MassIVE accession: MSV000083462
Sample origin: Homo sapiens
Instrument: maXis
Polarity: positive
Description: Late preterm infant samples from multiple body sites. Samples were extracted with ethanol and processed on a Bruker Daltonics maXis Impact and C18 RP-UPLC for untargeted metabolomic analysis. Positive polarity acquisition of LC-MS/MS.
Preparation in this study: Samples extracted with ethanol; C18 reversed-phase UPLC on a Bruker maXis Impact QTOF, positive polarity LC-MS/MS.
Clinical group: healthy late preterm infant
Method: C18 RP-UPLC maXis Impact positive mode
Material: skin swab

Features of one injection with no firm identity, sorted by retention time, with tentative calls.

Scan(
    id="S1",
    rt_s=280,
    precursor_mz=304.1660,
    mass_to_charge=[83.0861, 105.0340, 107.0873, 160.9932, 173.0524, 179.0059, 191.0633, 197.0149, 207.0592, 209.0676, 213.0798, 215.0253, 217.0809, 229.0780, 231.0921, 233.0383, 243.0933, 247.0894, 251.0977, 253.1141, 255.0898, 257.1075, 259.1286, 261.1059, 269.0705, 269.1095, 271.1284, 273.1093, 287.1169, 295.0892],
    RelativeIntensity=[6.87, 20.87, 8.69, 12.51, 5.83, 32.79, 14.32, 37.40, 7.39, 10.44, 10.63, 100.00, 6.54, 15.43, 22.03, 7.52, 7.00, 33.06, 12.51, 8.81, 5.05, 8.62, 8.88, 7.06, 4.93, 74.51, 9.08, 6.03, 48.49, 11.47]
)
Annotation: Small ions: 107.0873 C8H11+, 83.0861 C6H11+.

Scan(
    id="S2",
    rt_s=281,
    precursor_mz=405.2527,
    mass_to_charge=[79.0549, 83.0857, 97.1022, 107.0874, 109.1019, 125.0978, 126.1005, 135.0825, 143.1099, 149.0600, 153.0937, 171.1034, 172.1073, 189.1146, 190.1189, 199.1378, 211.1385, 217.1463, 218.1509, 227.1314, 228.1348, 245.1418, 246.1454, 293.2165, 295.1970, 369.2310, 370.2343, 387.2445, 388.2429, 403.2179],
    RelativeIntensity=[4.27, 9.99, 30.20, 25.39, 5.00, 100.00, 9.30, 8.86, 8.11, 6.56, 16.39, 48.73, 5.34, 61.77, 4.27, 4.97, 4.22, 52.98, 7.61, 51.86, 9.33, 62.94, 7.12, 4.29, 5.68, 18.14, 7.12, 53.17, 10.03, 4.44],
    ann=["C6H7+", "C6H11+", "C7H13+", "C8H11+", "C8H13+", "C8H13O+", "", "C9H11O+", "", "C9H9O2+", "", "C9H15O3+", "", "C9H17O4+", "", "", "", "C11H21O4+ (C9H16O4 lost)", "", "", "", "", "", "", "", "C20H33O6+ (2 H2O lost)", "", "", "", ""]
)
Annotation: Tentative composition C20H37O8+.

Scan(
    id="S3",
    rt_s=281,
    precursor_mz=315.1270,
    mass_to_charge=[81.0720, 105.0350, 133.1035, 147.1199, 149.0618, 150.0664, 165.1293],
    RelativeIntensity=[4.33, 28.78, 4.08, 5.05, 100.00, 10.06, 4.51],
    ann=["", "C7H5O+", "", "", "C9H9O2+ (C9H10O3 lost)", "", ""]
)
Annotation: [M+H]+ of C18H18O5; best candidate, uncertain: Diethylene glycol dibenzoate, O=C(OCCOCCOC(=O)c1ccccc1)c1ccccc1.
Structure candidates for C18H18O5 [M+H]+, most likely first: Diethylene glycol dibenzoate, O=C(OCCOCCOC(=O)c1ccccc1)c1ccccc1, p=0.53; something else, p=0.47

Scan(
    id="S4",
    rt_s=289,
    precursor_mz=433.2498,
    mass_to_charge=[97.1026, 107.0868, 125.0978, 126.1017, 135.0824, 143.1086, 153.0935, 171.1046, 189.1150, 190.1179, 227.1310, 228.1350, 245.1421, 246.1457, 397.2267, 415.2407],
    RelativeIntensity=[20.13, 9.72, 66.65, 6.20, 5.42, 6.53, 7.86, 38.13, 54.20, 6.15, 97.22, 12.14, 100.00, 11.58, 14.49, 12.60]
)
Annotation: Mass differences fit H2O to 415.2407, 2 H2O to 397.2267. Small ions: 143.1086 C8H15O2+, 107.0868 C8H11+, 97.1026 C7H13+.

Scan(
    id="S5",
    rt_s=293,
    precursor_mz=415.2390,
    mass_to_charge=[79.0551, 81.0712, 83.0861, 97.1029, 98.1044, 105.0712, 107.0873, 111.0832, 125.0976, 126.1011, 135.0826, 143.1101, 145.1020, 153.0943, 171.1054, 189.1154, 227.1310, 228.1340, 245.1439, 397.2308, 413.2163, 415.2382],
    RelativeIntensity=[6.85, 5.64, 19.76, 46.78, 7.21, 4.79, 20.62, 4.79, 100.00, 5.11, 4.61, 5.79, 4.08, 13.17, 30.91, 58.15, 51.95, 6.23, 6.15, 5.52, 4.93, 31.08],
    ann=["C6H7+", "C6H9+", "C6H11+", "C7H13+", "", "C8H9+", "C8H11+", "", "C8H13O+", "", "C9H11O+", "", "C11H13+", "", "", "", "", "", "", "", "", "C21H35O8+ precursor"]
)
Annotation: Tentative composition C21H35O8+.

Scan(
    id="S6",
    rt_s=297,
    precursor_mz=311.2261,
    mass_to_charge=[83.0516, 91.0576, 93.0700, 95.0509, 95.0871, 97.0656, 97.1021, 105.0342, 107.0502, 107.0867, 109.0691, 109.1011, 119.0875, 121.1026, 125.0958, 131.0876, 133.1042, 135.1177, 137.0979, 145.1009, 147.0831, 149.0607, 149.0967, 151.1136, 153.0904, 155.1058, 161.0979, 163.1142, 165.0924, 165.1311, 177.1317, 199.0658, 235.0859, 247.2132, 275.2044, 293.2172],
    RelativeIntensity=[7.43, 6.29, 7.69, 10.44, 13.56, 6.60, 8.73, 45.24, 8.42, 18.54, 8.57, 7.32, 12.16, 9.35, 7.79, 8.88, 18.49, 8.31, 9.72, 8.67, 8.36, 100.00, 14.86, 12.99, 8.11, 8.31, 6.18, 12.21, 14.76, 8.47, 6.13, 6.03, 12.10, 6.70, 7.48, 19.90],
    ann=["", "", "C7H9+", "C6H7O+", "C7H11+", "C6H9O+", "C7H13+", "C7H5O+", "C7H7O+", "C8H11+", "", "C8H13+", "C9H11+ (C9H20O4 lost)", "C9H13+ (C9H18O4 lost)", "C8H13O+ (C10H18O3 lost)", "C10H11+ (C8H20O4 lost)", "", "C10H15+ (C8H16O4 lost)", "C9H13O+ (C9H18O3 lost)", "C11H13+ (C7H18O4 lost)", "", "C9H9O2+ (C9H22O2 lost)", "C10H13O+ (C8H18O3 lost)", "C10H15O+ (C8H16O3 lost)", "C9H13O2+ (C9H18O2 lost)", "C9H15O2+ (C9H16O2 lost)", "C11H13O+ (C7H18O3 lost)", "", "C10H13O2+ (C8H18O2 lost)", "", "", "", "", "", "", ""]
)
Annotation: Tentative composition C18H31O4+. This scan alone may not settle the call.

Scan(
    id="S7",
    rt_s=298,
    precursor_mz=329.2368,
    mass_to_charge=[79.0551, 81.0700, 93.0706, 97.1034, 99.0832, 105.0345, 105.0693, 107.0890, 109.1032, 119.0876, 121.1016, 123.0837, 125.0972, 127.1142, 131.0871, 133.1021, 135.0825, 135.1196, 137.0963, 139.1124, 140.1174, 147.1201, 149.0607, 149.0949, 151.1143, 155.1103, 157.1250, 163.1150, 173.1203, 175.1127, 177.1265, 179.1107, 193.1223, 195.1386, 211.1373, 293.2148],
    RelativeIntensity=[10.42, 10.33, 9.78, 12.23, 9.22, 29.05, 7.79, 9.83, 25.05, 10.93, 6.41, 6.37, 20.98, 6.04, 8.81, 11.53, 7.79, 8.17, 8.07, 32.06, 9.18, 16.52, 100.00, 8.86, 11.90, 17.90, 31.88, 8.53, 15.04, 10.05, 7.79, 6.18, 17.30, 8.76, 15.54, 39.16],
    ann=["C6H7+", "C6H9+", "C7H9+", "", "", "C7H5O+", "C8H9+", "", "C8H13+", "C9H11+", "C9H13+", "", "C8H13O+", "", "C10H11+ (C8H22O5 lost)", "C10H13+ (C8H20O5 lost)", "C9H11O+ (C9H22O4 lost)", "", "C9H13O+ (C9H20O4 lost)", "C9H15O+ (C9H18O4 lost)", "", "", "C9H9O2+ (C9H24O3 lost)", "C10H13O+ (C8H20O4 lost)", "", "", "", "", "", "C12H15O+ (C6H18O4 lost)", "C12H17O+ (C6H16O4 lost)", "", "", "C12H19O2+ (C6H14O3 lost)", "", "C18H29O3+ (2 H2O lost)"]
)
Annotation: A weak lead: FA 18:2;O3, C18H32O5, [M+H]+.

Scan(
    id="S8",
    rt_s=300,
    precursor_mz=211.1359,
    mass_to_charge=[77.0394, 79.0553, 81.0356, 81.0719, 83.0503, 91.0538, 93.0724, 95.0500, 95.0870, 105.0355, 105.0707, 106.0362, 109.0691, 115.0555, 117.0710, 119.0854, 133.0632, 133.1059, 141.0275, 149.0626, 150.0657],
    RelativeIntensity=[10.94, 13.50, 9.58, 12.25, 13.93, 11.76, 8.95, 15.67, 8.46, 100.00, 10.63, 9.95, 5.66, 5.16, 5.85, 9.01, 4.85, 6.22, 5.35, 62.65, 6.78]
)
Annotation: Small ions: 95.0870 C7H11+, 81.0719 C6H9+, 79.0553 C6H7+.

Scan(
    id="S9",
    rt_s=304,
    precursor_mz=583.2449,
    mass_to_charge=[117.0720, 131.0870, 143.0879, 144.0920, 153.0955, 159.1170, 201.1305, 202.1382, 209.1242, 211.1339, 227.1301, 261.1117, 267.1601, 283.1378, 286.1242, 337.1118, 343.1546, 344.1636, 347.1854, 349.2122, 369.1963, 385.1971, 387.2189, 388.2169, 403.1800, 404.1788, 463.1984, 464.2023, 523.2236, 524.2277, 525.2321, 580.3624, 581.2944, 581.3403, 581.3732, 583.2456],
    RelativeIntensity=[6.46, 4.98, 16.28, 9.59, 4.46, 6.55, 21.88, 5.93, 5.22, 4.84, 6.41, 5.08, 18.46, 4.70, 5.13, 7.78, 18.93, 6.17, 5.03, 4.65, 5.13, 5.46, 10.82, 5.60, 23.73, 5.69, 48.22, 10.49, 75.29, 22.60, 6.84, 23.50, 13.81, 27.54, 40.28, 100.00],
    ann=["C9H9+", "C10H11+", "", "", "", "C12H15+", "", "", "", "C12H19O3+", "C12H19O4+", "C15H17O4+", "C15H23O4+", "C11H23O8+", "", "C13H21O10+", "C20H23O5+", "", "C20H27O5+", "", "", "C23H29O5+ (C5H10O8 lost)", "", "", "", "", "C24H31O9+ (C4H8O4 lost)", "", "C26H35O11+ (C2H4O2 lost)", "", "", "", "", "", "", "C28H39O13+ precursor"]
)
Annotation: Tentative composition C28H39O13+. This scan alone may not settle the call.

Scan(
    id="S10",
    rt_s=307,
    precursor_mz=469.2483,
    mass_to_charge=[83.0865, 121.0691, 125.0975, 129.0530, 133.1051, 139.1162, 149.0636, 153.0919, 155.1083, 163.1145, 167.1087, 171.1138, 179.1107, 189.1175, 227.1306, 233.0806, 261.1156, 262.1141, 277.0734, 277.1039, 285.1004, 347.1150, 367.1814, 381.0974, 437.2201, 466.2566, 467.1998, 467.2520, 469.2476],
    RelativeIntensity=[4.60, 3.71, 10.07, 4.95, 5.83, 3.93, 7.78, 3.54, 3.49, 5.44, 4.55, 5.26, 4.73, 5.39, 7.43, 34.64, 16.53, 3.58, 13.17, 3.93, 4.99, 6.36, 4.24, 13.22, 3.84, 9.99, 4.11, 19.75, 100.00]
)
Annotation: Mass differences fit CH4O to 437.2201. Small ions: 83.0865 C6H11+.

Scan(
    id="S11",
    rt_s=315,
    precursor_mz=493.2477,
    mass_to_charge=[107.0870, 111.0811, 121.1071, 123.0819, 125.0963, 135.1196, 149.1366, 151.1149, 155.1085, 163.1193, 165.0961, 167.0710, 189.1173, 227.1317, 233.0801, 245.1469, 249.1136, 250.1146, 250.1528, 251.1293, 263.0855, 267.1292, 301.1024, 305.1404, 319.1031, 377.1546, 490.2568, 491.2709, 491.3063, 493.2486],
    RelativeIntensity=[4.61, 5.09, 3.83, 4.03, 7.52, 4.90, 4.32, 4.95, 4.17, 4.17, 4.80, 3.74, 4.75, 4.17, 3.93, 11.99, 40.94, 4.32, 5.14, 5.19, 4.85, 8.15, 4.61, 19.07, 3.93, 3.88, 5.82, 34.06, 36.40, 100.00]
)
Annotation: Small ions: 155.1085 C9H15O2+, 107.0870 C8H11+.

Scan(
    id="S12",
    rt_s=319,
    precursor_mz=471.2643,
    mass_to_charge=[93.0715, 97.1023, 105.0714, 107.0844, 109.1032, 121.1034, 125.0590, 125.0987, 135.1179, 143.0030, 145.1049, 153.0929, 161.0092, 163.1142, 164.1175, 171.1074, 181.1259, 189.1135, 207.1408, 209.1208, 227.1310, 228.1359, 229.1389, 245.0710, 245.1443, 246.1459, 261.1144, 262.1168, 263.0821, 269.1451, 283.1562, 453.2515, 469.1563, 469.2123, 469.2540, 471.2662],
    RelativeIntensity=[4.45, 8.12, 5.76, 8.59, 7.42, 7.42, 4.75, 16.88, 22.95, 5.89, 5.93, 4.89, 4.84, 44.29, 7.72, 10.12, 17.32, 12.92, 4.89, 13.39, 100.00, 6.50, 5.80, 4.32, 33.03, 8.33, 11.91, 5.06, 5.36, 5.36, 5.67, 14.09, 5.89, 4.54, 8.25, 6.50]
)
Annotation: Tentative composition C24H39O9+. This scan alone may not settle the call. Some main peaks are unassigned, so the spectrum may be mixed.

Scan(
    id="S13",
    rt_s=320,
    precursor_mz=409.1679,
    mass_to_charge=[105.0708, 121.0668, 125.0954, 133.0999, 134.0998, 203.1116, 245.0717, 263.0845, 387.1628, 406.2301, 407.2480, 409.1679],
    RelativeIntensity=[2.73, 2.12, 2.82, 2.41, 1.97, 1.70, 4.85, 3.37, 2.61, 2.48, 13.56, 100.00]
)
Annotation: Tentative composition C22H26NaO6+. This scan alone may not settle the call.

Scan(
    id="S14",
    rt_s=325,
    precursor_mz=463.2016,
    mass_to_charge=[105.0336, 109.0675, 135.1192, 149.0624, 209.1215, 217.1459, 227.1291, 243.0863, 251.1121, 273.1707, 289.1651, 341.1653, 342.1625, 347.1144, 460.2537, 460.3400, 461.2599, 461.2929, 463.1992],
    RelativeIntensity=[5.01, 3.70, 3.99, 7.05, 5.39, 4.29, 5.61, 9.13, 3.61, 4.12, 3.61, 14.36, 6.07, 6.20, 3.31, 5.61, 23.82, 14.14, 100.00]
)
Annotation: Tentative composition C25H27N4O5+. This ion alone may not settle the call.

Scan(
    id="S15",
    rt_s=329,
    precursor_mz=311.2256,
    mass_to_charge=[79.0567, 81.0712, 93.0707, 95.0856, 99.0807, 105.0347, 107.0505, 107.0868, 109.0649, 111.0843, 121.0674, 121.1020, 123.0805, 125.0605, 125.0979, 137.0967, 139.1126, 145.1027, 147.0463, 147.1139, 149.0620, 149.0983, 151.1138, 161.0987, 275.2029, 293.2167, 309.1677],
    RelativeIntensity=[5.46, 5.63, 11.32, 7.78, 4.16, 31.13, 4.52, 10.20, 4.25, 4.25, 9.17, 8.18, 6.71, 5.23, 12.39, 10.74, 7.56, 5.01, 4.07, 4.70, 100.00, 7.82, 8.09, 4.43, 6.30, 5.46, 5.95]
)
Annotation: Tentative composition C18H31O4+. Some main peaks are unassigned, so the spectrum may be mixed.

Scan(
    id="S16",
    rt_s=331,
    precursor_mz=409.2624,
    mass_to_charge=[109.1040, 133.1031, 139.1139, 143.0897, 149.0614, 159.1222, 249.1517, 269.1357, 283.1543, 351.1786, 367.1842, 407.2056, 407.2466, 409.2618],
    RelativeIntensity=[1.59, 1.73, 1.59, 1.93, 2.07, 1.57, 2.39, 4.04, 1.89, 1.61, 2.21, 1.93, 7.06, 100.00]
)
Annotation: Tentative composition C23H37O6+. This scan alone may not settle the call.
